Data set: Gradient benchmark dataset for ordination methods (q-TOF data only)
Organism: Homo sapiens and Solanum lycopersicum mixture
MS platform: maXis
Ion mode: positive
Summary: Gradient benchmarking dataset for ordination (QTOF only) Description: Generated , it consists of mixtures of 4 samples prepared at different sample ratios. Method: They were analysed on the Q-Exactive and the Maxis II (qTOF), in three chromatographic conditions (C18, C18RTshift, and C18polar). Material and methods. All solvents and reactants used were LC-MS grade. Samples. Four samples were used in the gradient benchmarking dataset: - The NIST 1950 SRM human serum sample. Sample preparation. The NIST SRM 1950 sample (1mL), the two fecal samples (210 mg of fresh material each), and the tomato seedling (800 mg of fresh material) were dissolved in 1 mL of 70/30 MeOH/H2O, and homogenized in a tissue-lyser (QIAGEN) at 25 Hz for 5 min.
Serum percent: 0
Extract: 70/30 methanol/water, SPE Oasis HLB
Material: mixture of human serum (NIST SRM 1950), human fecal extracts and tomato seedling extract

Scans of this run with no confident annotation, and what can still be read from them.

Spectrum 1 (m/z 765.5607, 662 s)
S (> 25 %): [403.282 [C25H39O4+] 765.564 [C48H77O7+ precursor] 404.286]
M (5–25 %): [405.288]
W (≤ 5 %): [387.304 409.296 705.541 343.259 303.266 400.773 401.246 304.273 210.124]
Identity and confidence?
Tentative composition C48H77O7+. This scan alone may not settle the call.
Ranked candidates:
CC(CCC(=O)OC1CCC2(C)C(C1)CC(O)C1C2CCC2(C)C(C(C)CCC(=O)O)CCC12)C1CCC2C3C(=O)CC4CC(O)CCC4(C)C3CCC12C as [M+H]+, p=0.16
CC(CCC(=O)O)C1CCC2C3C(O)CC4CC(OC(=O)CCC(C)C5CCC6C7C(O)CC8CC(O)CCC8(C)C7CC(O)C56C)CCC4(C)C3CCC12C as [M+H-H2O]+, p=0.06
not listed, p=0.78

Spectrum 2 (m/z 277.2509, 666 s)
S (> 25 %): [95.049 [C6H7O+ loss of C13H26]]
M (5–25 %): [277.251 [C19H33O+ precursor] 105.069 [C8H9+ loss of C11H24O] 96.052 109.062 95.084 109.100 [C8H13+ loss of C11H20O] 91.053 107.085 [C8H11+ loss of C11H22O]]
W (≤ 5 %): [133.096 117.074 123.112 123.079 184.990]
What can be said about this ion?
C19H33O+; most likely C19H32O as [M+H]+. No structure assigned. This scan alone may not settle the call.
Ranked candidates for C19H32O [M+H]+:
3-tridecylphenol, CCCCCCCCCCCCCc1cccc(O)c1, p=0.34
2-[(E)-pentadec-1-enyl]furan, CCCCCCCCCCCCCC=Cc1ccco1, p=0.09
not listed, p=0.57

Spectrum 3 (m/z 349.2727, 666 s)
S (> 25 %): [179.143 [C12H19O+ loss of C10H18O2]]
M (5–25 %): [180.146 110.061 135.081 [C9H11O+]]
W (≤ 5 %): [193.156 95.086 123.081 98.975 93.037 134.999 109.069 325.210 123.114]
Annotation?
Tentative composition C22H37O3+. This scan alone may not settle the call.
Ranked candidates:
CCCC=Cc1oc(CCCCCCCCCCC(=O)O)c(C)c1C as [M+H]+, p=0.11
12,15-Epoxy-13,14-dimethyleicosa-10,12,14-trienoic acid, CCCCCc1oc(C=CCCCCCCCCC(=O)O)c(C)c1C as [M+H]+, p=0.09
Amphidinin A, C=C(C)CC=CC1OC(C)(CC(=C)C(C)CC(O)CC(O)CO)CC1C as [M+H-H2O]+, p=0.03
not listed, p=0.77

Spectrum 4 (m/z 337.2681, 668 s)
S (> 25 %): [95.048 [C6H7O+] 277.253 [C19H33O+ loss of H5NaO2]]
M (5–25 %): [278.259 109.066 96.053 133.100 [C10H13+] 91.054 [C7H7+] 119.084]
W (≤ 5 %): [105.071 147.119 279.264 79.054 277.206 123.081 137.098 151.145 181.083 96.036 83.086 135.113 97.054 83.042 86.096 98.980 254.869]
What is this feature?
Tentative composition C19H38NaO3+. This ion alone may not settle the call.

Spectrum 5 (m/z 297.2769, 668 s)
S (> 25 %): [135.116 [C10H15+ loss of C9H22O2] 121.101 [C9H13+ loss of C10H24O2] 107.086 [C8H11+ loss of C11H26O2] 93.071 [C7H9+] 95.085 [C7H11+] 149.132 [C11H17+ loss of C8H20O2] 109.101 [C8H13+ loss of C11H24O2] 97.064 [C6H9O+] 247.241 [C18H31+ loss of CH6O2] 97.102 [C7H13+] 163.148 [C12H19+ loss of C7H18O2] 111.078 91.054 [C7H7+]]
M (5–25 %): [265.252 [C18H33O+ loss of CH4O] 177.164 111.117 [C8H15+ loss of C11H22O2] 139.111 [C9H15O+ loss of C10H22O] 191.178 125.094 205.193 136.120 105.067 123.117 [C9H15+ loss of C10H22O2] 79.056 94.072 122.105 153.127 [C10H17O+ loss of C9H20O] 81.071 [C6H9+] 195.174 [C13H23O+ loss of C6H14O] 209.191 150.133 96.087 108.087 147.116 [C11H15+ loss of C8H22O2] 83.082]
W (≤ 5 %): [98.066]
Annotation?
C19H37O2+; most likely C19H36O2 as [M+H]+. No structure assigned. Class: Fatty Acyls.

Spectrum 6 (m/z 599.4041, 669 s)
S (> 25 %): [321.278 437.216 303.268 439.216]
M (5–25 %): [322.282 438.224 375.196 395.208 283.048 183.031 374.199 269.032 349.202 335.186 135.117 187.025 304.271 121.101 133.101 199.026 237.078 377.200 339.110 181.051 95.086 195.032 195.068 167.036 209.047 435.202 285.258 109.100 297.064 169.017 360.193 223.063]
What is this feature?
By mass alone: 135.117 C10H15+, 133.101 C10H13+, 121.101 C9H13+, 95.086 C7H11+.

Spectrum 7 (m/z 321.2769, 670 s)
S (> 25 %): [95.085 [C7H11+] 107.086 [C8H11+] 91.055 [C7H7+] 109.100 [C8H13+] 105.069 [C8H9+] 145.100 [C11H13+ loss of C10H24O2] 119.085 [C9H11+] 135.116 [C10H15+ loss of C11H22O2] 159.117 [C12H15+ loss of C9H22O2] 93.070 [C7H9+] 121.100 [C9H13+] 133.100 131.087 147.116 [C11H15+ loss of C10H22O2] 81.069 [C6H9+] 113.059 [C6H9O2+]]
M (5–25 %): [187.147 149.133 [C11H17+ loss of C10H20O2] 135.080 [C9H11O+ loss of C12H26O] 173.133 123.116 [C9H15+ loss of C12H22O2] 161.133 [C12H17+ loss of C9H20O2] 95.047 303.269 108.091 149.096 [C10H13O+ loss of C11H24O] 79.055 [C6H7+] 87.045 110.106 137.098 129.069 [C10H9+ loss of C11H28O2] 117.069 [C9H9+] 162.133 122.102 286.262 191.178 [C14H23+ loss of C7H14O2]]
What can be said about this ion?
C21H37O2+; most likely C21H36O2 as [M+H]+. No structure assigned.
Ranked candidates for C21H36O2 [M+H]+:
pregnanediol, CC(O)C1CCC2C3CCC4CC(O)CCC4(C)C3CCC12C, p=0.10
bolasterone m, CC1CC2CC(O)CCC2(C)C2CCC3(C)C(CCC3(C)O)C12, p=0.06
CC12CCCC(CO)C1CCC1C2CCC2(C)C1CCC2(C)O, p=0.04
not listed, p=0.80

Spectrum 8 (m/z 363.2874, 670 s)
S (> 25 %): [121.100 [C9H13+] 145.101 [C11H13+] 159.116 [C12H15+] 285.257 [C21H33+ loss of C2H6O3] 131.084 105.068 135.115 247.242 [C18H31+ loss of C5H8O3] 133.101 [C10H13+] 173.133 107.086 [C8H11+] 109.100 [C8H13+] 95.085 [C7H11+] 117.069 [C9H9+] 147.114 119.086 [C9H11+] 91.053 187.149 149.131 93.070 [C7H9+]]
M (5–25 %): [303.269 175.145 161.134 189.168 137.097 [C9H13O+] 248.248 205.196 81.035 143.084 121.063 146.106 123.078 81.070 [C6H9+] 135.079 174.134 149.095 [C10H13O+]]
What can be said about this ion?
Tentative composition C23H39O3+.

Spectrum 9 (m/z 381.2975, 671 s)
S (> 25 %): [121.101 [C9H13+] 145.101 [C11H13+] 95.085 [C7H11+] 285.257 [C21H33+ loss of C2H8O4] 93.071 [C7H9+] 119.086 [C9H11+] 131.085 [C10H11+] 107.086 [C8H11+] 109.100 [C8H13+] 159.117 [C12H15+] 105.069 [C8H9+] 173.131 [C13H17+] 133.101 [C10H13+] 91.054 [C7H7+] 135.117 [C10H15+] 113.059 [C6H9O2+] 147.117 [C11H15+] 247.241 [C18H31+ loss of C5H10O4]]
M (5–25 %): [187.148 [C14H19+ loss of C9H22O4] 321.276 117.070 [C9H9+] 303.267 [C21H35O+ loss of C2H6O3] 95.049 [C6H7O+] 137.095 [C9H13O+] 149.132 [C11H17+] 81.070 [C6H9+] 123.116 [C9H15+] 177.163 [C13H21+] 203.182 201.163 [C15H21+ loss of C8H20O4] 175.148 [C13H19+] 137.130 123.078 161.132 [C12H17+] 79.054 [C6H7+] 122.105]
Identity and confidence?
C23H41O4+; most likely C23H40O4 as [M+H]+. No structure assigned.

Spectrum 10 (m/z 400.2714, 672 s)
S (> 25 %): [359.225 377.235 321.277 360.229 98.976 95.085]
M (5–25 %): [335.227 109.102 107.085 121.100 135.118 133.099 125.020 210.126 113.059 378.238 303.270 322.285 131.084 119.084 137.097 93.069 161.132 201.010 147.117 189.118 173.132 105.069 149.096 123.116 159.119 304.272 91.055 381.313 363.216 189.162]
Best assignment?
By mass alone: 173.132 C13H17+, 161.132 C12H17+, 147.117 C11H15+, 123.116 C9H15+, 113.059 C6H9O2+, 107.085 C8H11+, 95.085 C7H11+.

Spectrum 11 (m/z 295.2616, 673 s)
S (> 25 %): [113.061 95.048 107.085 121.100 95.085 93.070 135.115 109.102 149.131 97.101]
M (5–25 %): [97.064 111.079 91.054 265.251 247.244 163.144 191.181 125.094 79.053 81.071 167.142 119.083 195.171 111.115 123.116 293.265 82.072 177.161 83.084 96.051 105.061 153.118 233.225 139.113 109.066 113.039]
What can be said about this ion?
Ion formula C19H35O2+; adduct and structure open.

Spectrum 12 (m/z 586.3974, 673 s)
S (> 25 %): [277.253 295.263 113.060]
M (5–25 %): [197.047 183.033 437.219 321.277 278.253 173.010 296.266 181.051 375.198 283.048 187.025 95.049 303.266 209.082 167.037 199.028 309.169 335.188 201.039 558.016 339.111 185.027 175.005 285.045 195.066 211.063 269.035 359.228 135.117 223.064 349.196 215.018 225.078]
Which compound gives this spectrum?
By mass alone: 135.117 C10H15+.

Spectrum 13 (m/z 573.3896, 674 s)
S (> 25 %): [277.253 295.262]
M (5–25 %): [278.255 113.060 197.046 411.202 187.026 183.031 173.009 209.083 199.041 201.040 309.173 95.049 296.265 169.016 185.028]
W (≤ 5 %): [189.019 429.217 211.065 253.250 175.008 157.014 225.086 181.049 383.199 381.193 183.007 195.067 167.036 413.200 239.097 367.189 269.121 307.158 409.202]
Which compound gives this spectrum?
By mass alone: 113.060 C6H9O2+, 95.049 C6H7O+.

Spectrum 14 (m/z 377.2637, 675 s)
S (> 25 %): [377.266 [C21H38NaO4+ precursor] 113.060 [C6H9O2+]]
M (5–25 %): [295.261 [C17H36NaO2+ loss of C4H2O2] 125.020 [C4H6NaO3+] 95.049 [C6H7O+]]
W (≤ 5 %): [351.220 119.084 114.060 109.102 98.974 121.062 [C6H10NaO+] 201.036 296.263 277.247 352.222 115.061 121.103 198.993 126.025 123.067 317.249 262.174 271.132 123.084 209.192 149.127 109.068 353.221 334.227 171.008 243.045 105.044 201.006 364.847 107.084 370.239]
What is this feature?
C21H38NaO4+; most likely C21H38O4 as [M+Na]+. No structure assigned. This scan alone may not settle the call.

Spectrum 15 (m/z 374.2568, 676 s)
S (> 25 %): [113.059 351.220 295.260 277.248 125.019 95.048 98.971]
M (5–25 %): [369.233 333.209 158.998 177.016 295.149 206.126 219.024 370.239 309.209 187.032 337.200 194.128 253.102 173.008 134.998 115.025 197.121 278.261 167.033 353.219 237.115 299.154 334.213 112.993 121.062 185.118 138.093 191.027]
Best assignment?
By mass alone: 173.008 C6H5O6+, 113.059 C6H9O2+.

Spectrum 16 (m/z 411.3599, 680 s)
S (> 25 %): [203.179 [C15H23+] 175.148 [C13H19+] 161.131 [C12H17+] 109.101 [C8H13+] 133.100 [C10H13+] 135.116 [C10H15+] 189.165 147.117 [C11H15+] 121.100 [C9H13+] 177.163 [C13H21+] 201.165 191.180 [C14H23+] 149.132 [C11H17+] 119.085 [C9H11+] 187.148 [C14H19+] 107.085 [C8H11+] 95.085 [C7H11+] 163.148 [C12H19+] 215.178 [C16H23+ loss of C13H24O] 105.070 [C8H9+] 411.363 [C29H47O+ precursor] 229.194 [C17H25+ loss of C12H22O] 173.131]
M (5–25 %): [217.196 243.210 [C18H27+ loss of C11H20O] 257.225 [C19H29+ loss of C10H18O] 393.355 145.101 [C11H13+] 159.116 [C12H15+] 123.117 [C9H15+] 93.070 [C7H9+] 227.178 [C17H23+ loss of C12H24O] 193.159 [C13H21O+] 190.168 283.245 213.163 [C16H21+ loss of C13H26O]]
What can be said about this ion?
C29H47O+; most likely C29H46O as [M+H]+. No structure assigned. Class: Prenol lipids.
Ranked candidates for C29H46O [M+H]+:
CC1(C)CCC2CCC3(C)C(=CCC4C5(C)CCC(=O)C(C)(C)C5CCC43C)C2C1, p=0.26
CC1CCC2(C)CCC3(C)C(=CCC4C5(C)CCC(=O)C(C)C5CCC43C)C2C1C, p=0.03
not listed, p=0.71
